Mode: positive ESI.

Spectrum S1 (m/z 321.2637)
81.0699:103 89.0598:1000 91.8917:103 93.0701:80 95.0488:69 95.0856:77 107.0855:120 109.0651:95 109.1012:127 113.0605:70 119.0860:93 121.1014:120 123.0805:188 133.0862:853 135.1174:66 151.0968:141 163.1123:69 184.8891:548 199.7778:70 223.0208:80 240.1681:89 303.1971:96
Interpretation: Ion formula probably C17H37O5+. Confidence 0.60. Retention 9.6 min.
Chance of each structure for C17H36O5 [M+H]+: 11-[2-[2-(2-hydroxyethoxy)ethoxy]ethoxy]undecan-1-ol, OCCCCCCCCCCCOCCOCCOCCO (0.30) | 2-[2-[2-(2-nonoxyethoxy)ethoxy]ethoxy]ethanol, CCCCCCCCCOCCOCCOCCOCCO (0.05) | other (0.65)
Peaks: 81.0699: C6H9+ | 93.0701: C7H9+ | 95.0488: C6H7O+ | 95.0856: C7H11+ | 107.0855: C8H11+ | 109.0651: C7H9O+ | 109.1012: C8H13+ | 113.0605: C6H9O2+ | 119.0860: C9H11+ | 121.1014: C9H13+ | 123.0805: C8H11O+ loss of C9H26O4 | 135.1174: C10H15+ loss of C7H22O5 | 151.0968: C6H15O4+ loss of C11H22O | 163.1123: C11H15O+ loss of C6H22O4

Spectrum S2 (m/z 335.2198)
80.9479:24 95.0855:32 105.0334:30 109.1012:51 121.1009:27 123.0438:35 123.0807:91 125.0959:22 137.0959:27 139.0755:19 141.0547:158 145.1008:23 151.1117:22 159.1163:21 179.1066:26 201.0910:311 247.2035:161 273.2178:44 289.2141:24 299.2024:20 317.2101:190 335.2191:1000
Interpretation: Ion formula probably C18H32NaO4+. Confidence 0.57. Retention 9.5 min.
Peaks: 95.0855: C7H11+ | 105.0334: C7H5O+ | 109.1012: C8H13+ | 121.1009: C9H13+ | 123.0438: C7H7O2+ | 123.0807: C8H11O+ | 125.0959: C8H13O+ | 137.0959: C9H13O+ loss of C9H19NaO3 | 139.0755: C8H11O2+ loss of C10H21NaO2 | 141.0547: C7H9O3+ loss of C11H23NaO | 145.1008: C11H13+ loss of C7H19NaO4 | 151.1117: C10H15O+ loss of C8H17NaO3 | 159.1163: C12H15+ loss of C6H17NaO4 | 179.1066: C11H15O2+ loss of C7H17NaO2 | 247.2035: C15H28NaO+ loss of C3H4O3 | 289.2141: C17H30NaO2+ loss of CH2O2 | 317.2101: C18H30NaO3+ loss of H2O | 335.2191: C18H32NaO4+ (precursor)

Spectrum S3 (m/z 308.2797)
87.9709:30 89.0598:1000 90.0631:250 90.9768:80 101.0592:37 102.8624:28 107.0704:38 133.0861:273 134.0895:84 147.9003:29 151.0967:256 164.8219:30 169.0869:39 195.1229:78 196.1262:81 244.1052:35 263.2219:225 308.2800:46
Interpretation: Ion formula probably C16H38NO4+. Confidence 0.68. Retention 9.4 min.
Chance of each structure for C16H34O4 [M+NH4]+: 2-[2-(2-decoxyethoxy)ethoxy]ethanol, CCCCCCCCCCOCCOCCOCCO (0.17) | other (0.83)
Peaks: 151.0967: C6H15O4+ loss of C10H23N | 263.2219: C14H31O4+ loss of C2H7N | 308.2800: C16H38NO4+ (precursor)

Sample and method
Source given for the study: Ocean Environmental Samples
Acquired on: Q Exactive
Method: Q Exactive LC-MS
Project: 220420 PlumesBlooms EnvMetabOrbi
Accession: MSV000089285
